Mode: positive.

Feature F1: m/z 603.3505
[152.0444, 100%]
[603.3511, 59%] C32H52NaO9+ precursor
[543.3297, 34%] C30H48NaO7+
[261.1099, 21%] C13H18NaO4+
[293.1358, 9%] C14H22NaO5+
[180.0757, 8%]
[333.2036, 7%] C18H30NaO4+
[544.3329, 6%]
[137.0574, 4%] C6H10NaO2+
[153.0475, 3%]
[83.0856, 3%]
[387.2508, 3%]
[447.2715, 2%]
[349.1986, 2%]
[69.0700, 2%]
[123.0805, 2%]
Annotation: Ion formula probably C32H52NaO9+. Estimated probability 0.51. Retention time: 7.5 min.

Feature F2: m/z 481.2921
[481.2923, 100%] C28H42NaO5+ precursor
[355.2242, 36%] C21H32NaO3+
[356.2274, 4%]
[396.2500, 1%]
[463.2823, 1%]
Annotation: Likely formula C28H42O5 ([M+Na]+, ion C28H42NaO5+). Class: Prenol lipids. Estimated probability 0.84. Retention time: 7.5 min.
Structure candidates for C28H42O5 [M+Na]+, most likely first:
- 30% Chaxine B, CC(C)C(C)C=CC(C)C1CCC2C(=CC(=O)OC3(C)CCC(O)CC3=O)C(=O)CCC21C
- 5% CC(C)C(C)C=CC(C)C1CCC2C(=CC(=O)OC3CCC(C)(O)C(=O)C3)C(=O)CCC21C
- 65% something else

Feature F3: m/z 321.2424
[321.2426, 100%] C20H33O3+ precursor
[179.1432, 35%] C12H19O+
[265.1800, 18%] C16H25O3+
[280.2637, 17%]
[123.0805, 15%] C8H11O+
[263.2372, 11%] C18H31O+
[95.0856, 8%] C7H11+
[81.0700, 7%] C6H9+
[69.0700, 6%] C5H9+
[245.2266, 6%] C18H29+
[109.1013, 6%] C8H13+
[121.1013, 5%] C9H13+
[303.2323, 5%] C20H31O2+
[83.0856, 4%] C6H11+
[97.1012, 4%] C7H13+
[67.0544, 3%] C5H7+
[123.1170, 3%] C9H15+
[147.1170, 3%] C11H15+
[107.0856, 3%] C8H11+
[133.1014, 3%] C10H13+
[135.1169, 2%] C10H15+
[119.0857, 2%] C9H11+
[149.1327, 2%] C11H17+
[71.0856, 2%] C5H11+
[93.0700, 2%] C7H9+
[180.1467, 2%]
[161.1328, 2%] C12H17+
[266.1829, 2%]
[139.1119, 2%] C9H15O+
[99.0805, 2%] C6H11O+
[55.0546, 2%] C4H7+
[137.0967, 2%] C9H13O+
[257.0810, 2%]
[137.1326, 2%] C10H17+
[163.1480, 2%] C12H19+
[111.0805, 2%] C7H11O+
Annotation: A weak lead: FA 20:4;O, C20H32O3, [M+H]+. Estimated probability 0.51. Retention time: 7.5 min.

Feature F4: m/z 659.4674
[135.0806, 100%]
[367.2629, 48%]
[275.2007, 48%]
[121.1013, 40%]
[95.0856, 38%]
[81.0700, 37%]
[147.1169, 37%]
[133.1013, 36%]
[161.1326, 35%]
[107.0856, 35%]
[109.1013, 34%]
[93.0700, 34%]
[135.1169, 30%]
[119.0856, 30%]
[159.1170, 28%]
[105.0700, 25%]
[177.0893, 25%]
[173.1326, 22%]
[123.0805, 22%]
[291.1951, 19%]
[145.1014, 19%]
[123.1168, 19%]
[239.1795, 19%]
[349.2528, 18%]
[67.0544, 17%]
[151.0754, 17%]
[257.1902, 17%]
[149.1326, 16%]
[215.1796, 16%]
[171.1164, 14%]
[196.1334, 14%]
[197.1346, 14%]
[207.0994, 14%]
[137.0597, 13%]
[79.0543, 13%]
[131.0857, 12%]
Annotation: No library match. Candidate ion formulas, none certain: C43H63O5+ (score 0.82, explains 96%). If right, neutral C43H62O5, [M+H]+. If C43H63O5+: peaks explained: 367.2629 C25H35O2+, 349.2528 C25H33O+, 291.1951 C18H27O3+, 275.2007 C18H27O2+, 257.1902 C18H25O+, 239.1795 C18H23+, 215.1796 C16H23+, 173.1326 C13H17+, 171.1164 C13H15+, 161.1326 C12H17+, 159.1170 C12H15+, 151.0754 C9H11O2+, 149.1326 C11H17+, 147.1169 C11H15+, 145.1014 C11H13+, 137.0597 C8H9O2+, 135.1169 C10H15+, 135.0806 C9H11O+, 133.1013 C10H13+, 131.0857 C10H11+, 123.1168 C9H15+, 123.0805 C8H11O+, 121.1013 C9H13+, 119.0856 C9H11+, 109.1013 C8H13+, 107.0856 C8H11+, 105.0700 C8H9+, 95.0856 C7H11+, 93.0700 C7H9+, 81.0700 C6H9+, 79.0543 C6H7+, 67.0544 C5H7+. Retention time: 7.5 min.

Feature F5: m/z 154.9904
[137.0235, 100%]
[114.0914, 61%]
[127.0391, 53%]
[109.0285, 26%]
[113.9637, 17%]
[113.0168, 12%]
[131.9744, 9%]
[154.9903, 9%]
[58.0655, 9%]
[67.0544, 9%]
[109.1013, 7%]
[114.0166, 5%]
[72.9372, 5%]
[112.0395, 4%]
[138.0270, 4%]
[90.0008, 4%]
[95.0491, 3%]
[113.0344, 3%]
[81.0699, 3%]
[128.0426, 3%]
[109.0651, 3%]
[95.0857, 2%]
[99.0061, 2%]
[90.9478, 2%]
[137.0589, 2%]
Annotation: Probably not a sample metabolite as such: iron adduct ion, FeC4H7N2O+. A better scan would help confirm this. Estimated probability 0.91. Retention time: 7.3 min.

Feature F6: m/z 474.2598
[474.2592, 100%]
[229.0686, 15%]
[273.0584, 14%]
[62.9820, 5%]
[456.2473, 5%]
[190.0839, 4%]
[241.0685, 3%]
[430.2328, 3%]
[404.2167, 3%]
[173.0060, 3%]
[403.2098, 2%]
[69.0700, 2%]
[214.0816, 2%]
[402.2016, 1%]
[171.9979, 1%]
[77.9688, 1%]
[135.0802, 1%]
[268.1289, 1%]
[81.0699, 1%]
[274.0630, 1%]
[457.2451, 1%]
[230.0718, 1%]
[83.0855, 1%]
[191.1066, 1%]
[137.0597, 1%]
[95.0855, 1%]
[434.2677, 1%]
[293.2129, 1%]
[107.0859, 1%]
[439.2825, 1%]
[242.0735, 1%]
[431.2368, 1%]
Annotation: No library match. Formula: undetermined. Low-mass fragments fit 135.0802 C9H11O+, 81.0699 C6H9+, 69.0700 C5H9+. Retention time: 7.5 min.

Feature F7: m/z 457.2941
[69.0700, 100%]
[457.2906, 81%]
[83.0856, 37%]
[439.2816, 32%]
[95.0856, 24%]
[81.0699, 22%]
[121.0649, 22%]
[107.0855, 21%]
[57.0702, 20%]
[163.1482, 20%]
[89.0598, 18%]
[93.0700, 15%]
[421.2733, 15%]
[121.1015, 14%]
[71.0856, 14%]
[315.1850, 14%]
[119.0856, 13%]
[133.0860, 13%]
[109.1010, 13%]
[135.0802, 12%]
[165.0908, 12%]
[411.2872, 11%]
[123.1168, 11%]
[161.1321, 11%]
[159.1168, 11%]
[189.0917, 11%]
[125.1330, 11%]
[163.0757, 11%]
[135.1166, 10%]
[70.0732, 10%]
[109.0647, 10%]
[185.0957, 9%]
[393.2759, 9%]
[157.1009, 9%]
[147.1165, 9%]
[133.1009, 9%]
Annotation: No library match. Formula: undetermined. Mass differences fit 2 H2O to 421.2733. Low-mass fragments fit 163.1482 C12H19+, 161.1321 C12H17+, 159.1168 C12H15+, 157.1009 C12H13+, 147.1165 C11H15+, 135.1166 C10H15+, 135.0802 C9H11O+, 133.1009 C10H13+, 133.0860 C6H13O3+, 125.1330 C9H17+, 123.1168 C9H15+, 121.1015 C9H13+, 121.0649 C8H9O+, 119.0856 C9H11+, 109.1010 C8H13+, 109.0647 C7H9O+, 107.0855 C8H11+, 95.0856 C7H11+, 93.0700 C7H9+, 89.0598 C4H9O2+, 83.0856 C6H11+, 81.0699 C6H9+, 71.0856 C5H11+, 69.0700 C5H9+, 57.0702 C4H9+. Often a marker: 89.0598 (polyethylene glycol unit); isomers are possible. Retention time: 7.3 min.

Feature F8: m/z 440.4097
[440.4099, 100%] C27H54NO3+ precursor
[340.3210, 69%] C21H42NO2+
[283.2633, 41%] C18H35O2+
[201.1640, 24%] C15H21+
[69.0700, 18%] C5H9+
[102.0915, 16%] C5H12NO+
[62.0603, 15%] C2H8NO+
[400.2485, 13%]
[300.2899, 11%] C18H38NO2+
[196.0970, 10%]
[341.3243, 9%]
[81.0700, 9%] C6H9+
[123.1169, 9%] C9H15+
[423.2887, 9%]
[83.0856, 8%] C6H11+
[85.0649, 8%] C5H9O+
[57.0703, 8%] C4H9+
[382.2376, 7%]
[107.0856, 6%] C8H11+
[145.1013, 6%] C11H13+
[95.0856, 6%] C7H11+
[116.1070, 5%] C6H14NO+
[284.2668, 4%]
[178.0863, 4%]
[163.1482, 4%] C12H19+
[105.0702, 4%] C8H9+
[71.0856, 4%] C5H11+
[109.1013, 3%] C8H13+
[137.0600, 3%] C8H9O2+
[332.1865, 3%]
[84.0809, 3%] C5H10N+
[119.0857, 3%] C9H11+
[121.1013, 3%] C9H13+
[161.1328, 3%] C12H17+
[93.0701, 3%] C7H9+
[405.2797, 3%]
Annotation: Ion formula probably C27H54NO3+. Estimated probability 0.59. Retention time: 7.4 min.

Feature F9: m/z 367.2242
[367.2243, 100%] C22H32NaO3+ precursor
[177.0524, 74%] C8H10NaO3+
[218.0790, 4%]
[178.0556, 3%]
[128.1071, 2%]
[309.2786, 2%]
[173.1326, 2%]
[283.2645, 2%]
Annotation: Ion formula probably C22H32NaO3+. Class: Prenol lipids. Estimated probability 0.81. Retention time: 7.4 min.
Structure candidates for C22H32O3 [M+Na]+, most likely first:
- 19% Tricycloalternarene 4a, COC1CCC(=O)C2=C1OC1(C)CC=C(C(C)CCC=C(C)C)C1C2
- 16% Tricycloalternarene 4b, COC1CCC2=C(CC3C(C(C)CCC=C(C)C)=CCC3(C)O2)C1=O
- 65% something else

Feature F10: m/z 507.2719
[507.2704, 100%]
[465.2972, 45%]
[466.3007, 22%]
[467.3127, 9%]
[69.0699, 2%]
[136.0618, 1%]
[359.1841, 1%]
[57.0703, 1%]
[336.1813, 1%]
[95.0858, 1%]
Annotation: The ion is C29H40NaO6+. Another ion of the same compound would help confirm this. Retention time: 7.6 min.

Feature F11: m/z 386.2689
[386.2686, 100%] C24H36NO3+ precursor
[214.1074, 91%]
[368.2582, 58%] C24H34NO2+
[170.1176, 44%] C9H16NO2+
[173.1325, 26%] C13H17+
[196.1333, 24%] C11H18NO2+
[191.1796, 15%] C14H23+
[175.1482, 10%] C13H19+
[147.0652, 10%]
[369.2615, 9%]
[199.1483, 8%] C15H19+
[196.0966, 8%] C10H14NO3+
[182.1176, 7%] C10H16NO2+
[129.0546, 7%] C6H9O3+
[95.0855, 7%] C7H11+
[69.0700, 6%] C5H9+
[215.1109, 6%]
[119.0856, 6%] C9H11+
[189.1639, 6%] C14H21+
[311.1878, 5%]
[121.1013, 4%] C9H13+
[135.1169, 4%] C10H15+
[147.1169, 4%] C11H15+
[358.2741, 4%] C23H36NO2+
[111.0441, 4%] C6H7O2+
[217.1587, 4%]
[107.0856, 3%]
[171.1203, 3%]
[145.1013, 3%]
[101.0597, 3%]
[187.1482, 3%]
[111.1169, 3%]
[109.1014, 3%]
[210.1487, 2%]
[81.0699, 2%]
[57.0702, 2%]
Annotation: Likely formula C24H35NO3 ([M+H]+, ion C24H36NO3+). Estimated probability 0.91. Retention time: 7.6 min.

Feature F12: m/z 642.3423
[191.1067, 100%] C12H15O2+ (piece *C(C)(C)c1ccc(OCC2CO2)cc1)
[135.0805, 92%] C9H11O+
[173.0961, 12%] C12H13O+
[475.2480, 11%] C30H35O5+
[133.0649, 11%] C9H9O+
[325.1797, 10%] C21H25O3+
[161.0961, 9%] C11H13O+
[107.0492, 9%] C7H7O+
[192.1100, 7%]
[147.0805, 6%] C10H11O+
[159.0805, 4%] C11H11O+
[189.0910, 4%] C12H13O2+
[136.0839, 4%]
[419.2216, 3%]
[209.1172, 2%]
[121.0648, 2%]
[105.0699, 2%]
[145.0648, 2%]
[476.2506, 2%]
[457.2360, 2%]
Annotation: Likely CC(C)(c1ccc(OCC(O)COc2ccc(C(C)(C)c3ccc(OCC4CO4)cc3)cc2)cc1)c1ccc(OCC2CO2)cc1 (C39H44O7, [M+NH4]+). Estimated probability 0.70. Retention time: 7.6 min.
Structure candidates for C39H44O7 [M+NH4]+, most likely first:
- 70% CC(C)(c1ccc(OCC(O)COc2ccc(C(C)(C)c3ccc(OCC4CO4)cc3)cc2)cc1)c1ccc(OCC2CO2)cc1
- 30% something else

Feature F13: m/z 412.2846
[214.1074, 100%]
[182.1176, 70%] C10H16NO2+
[412.2845, 59%] C26H38NO3+ precursor
[394.2738, 26%] C26H36NO2+
[170.1176, 16%] C9H16NO2+
[213.1638, 14%] C16H21+
[196.0968, 10%] C10H14NO3+
[231.1743, 10%] C16H23O+
[225.1638, 10%] C17H21+
[143.0856, 9%] C11H11+
[384.2899, 8%] C25H38NO2+
[217.1949, 8%] C16H25+
[196.1334, 7%] C11H18NO2+
[215.1108, 7%]
[224.1644, 6%] C13H22NO2+
[183.1209, 5%]
[395.2771, 5%]
[201.1639, 5%] C15H21+
[109.1012, 5%] C8H13+
[119.0856, 4%] C9H11+
[243.1743, 4%] C17H23O+
[95.0855, 4%]
[97.0648, 4%]
[140.0342, 4%]
[161.1325, 3%]
[199.1480, 3%]
[69.0700, 3%]
[121.1012, 3%]
[107.0855, 3%]
[168.1019, 3%]
[355.2133, 3%]
[147.1169, 3%]
[145.1012, 2%]
[215.1794, 2%]
[157.1011, 2%]
[126.0549, 2%]
Annotation: The ion is C26H38NO3+. Estimated probability 0.99. Retention time: 7.4 min.

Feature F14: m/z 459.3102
[69.0700, 100%] C5H9+
[315.2317, 90%] C21H31O2+
[125.1325, 38%] C9H17+
[83.0855, 30%] C6H11+
[127.0754, 30%] C7H11O2+
[57.0702, 21%] C4H9+
[316.2351, 14%]
[81.0699, 11%] C6H9+
[191.1068, 11%] C12H15O2+
[245.1536, 11%] C16H21O2+
[333.2423, 6%] C21H33O3+
[109.0648, 5%] C7H9O+
[95.0855, 5%] C7H11+
[121.1012, 4%] C9H13+
[163.1118, 4%]
[67.0544, 4%]
[217.1588, 3%]
[107.0855, 3%]
[441.3729, 3%]
[70.0733, 3%]
[149.1325, 3%]
[109.1012, 3%]
[459.3087, 3%] C28H43O5+ precursor
[199.1482, 3%]
[135.1169, 3%]
[175.1481, 2%]
[127.1115, 2%]
[147.1170, 2%]
[119.0855, 2%]
[189.0913, 2%]
[161.1326, 2%]
[55.0546, 2%]
[163.1480, 2%]
[123.1168, 2%]
[93.0699, 2%]
[145.1011, 2%]
Annotation: Tentatively Chaxine B, CC(C)C(C)C=CC(C)C1CCC2C(=CC(=O)OC3(C)CCC(O)CC3=O)C(=O)CCC21C or a related isomer (C28H42O5, [M+H]+). Estimated probability 0.52. Retention time: 7.5 min.
Structure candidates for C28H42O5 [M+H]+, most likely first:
- 38% Chaxine B, CC(C)C(C)C=CC(C)C1CCC2C(=CC(=O)OC3(C)CCC(O)CC3=O)C(=O)CCC21C
- 22% CC(C)C(C)C=CC(C)C1CCC2C(=CC(=O)OC3CCC(C)(O)C(=O)C3)C(=O)CCC21C
- 40% something else

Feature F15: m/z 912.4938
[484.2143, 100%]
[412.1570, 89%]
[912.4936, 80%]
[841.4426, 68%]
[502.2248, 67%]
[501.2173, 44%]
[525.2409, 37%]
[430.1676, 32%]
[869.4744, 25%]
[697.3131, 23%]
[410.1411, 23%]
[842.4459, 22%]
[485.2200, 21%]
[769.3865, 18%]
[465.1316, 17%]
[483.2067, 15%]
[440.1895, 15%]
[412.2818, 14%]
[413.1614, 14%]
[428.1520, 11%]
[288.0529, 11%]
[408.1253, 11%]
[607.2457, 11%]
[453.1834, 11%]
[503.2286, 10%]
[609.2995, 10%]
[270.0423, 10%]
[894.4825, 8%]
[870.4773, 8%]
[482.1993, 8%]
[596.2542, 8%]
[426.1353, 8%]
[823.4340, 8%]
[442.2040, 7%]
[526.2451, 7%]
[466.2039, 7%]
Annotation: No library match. Formula: undetermined. Retention time: 7.6 min.

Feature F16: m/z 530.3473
[133.1012, 100%] C10H13+
[149.0962, 24%] C10H13O+
[189.1122, 21%] C9H17O4+
[171.1016, 21%] C9H15O3+
[85.0648, 10%] C5H9O+
[134.1046, 9%]
[153.0910, 9%] C9H13O2+
[111.0804, 8%] C7H11O+
[91.0543, 5%] C7H7+
[127.0754, 5%] C7H11O2+
[485.2890, 4%] C29H41O6+
[337.2008, 4%] C19H29O5+
[57.0702, 4%] C4H9+
[147.0804, 4%]
[109.0649, 3%]
[69.0700, 3%]
[69.0336, 3%]
[73.0285, 3%]
[85.0285, 2%]
[125.0962, 2%]
[81.0699, 2%]
[129.0911, 2%]
Annotation: Likely formula C31H44O6 ([M+NH4]+, ion C31H48NO6+). Estimated probability 0.89. Retention time: 7.6 min.

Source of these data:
Source: Alternaria
Instrument: Q Exactive
Study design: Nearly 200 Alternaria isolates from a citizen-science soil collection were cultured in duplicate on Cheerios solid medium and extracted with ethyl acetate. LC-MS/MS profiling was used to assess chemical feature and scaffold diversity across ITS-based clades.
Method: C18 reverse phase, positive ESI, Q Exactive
Time: 3 weeks
Extract: ethyl acetate
Material: fungal culture extract
Dataset: Chemical and Genetic Fungal Diversity
Accession: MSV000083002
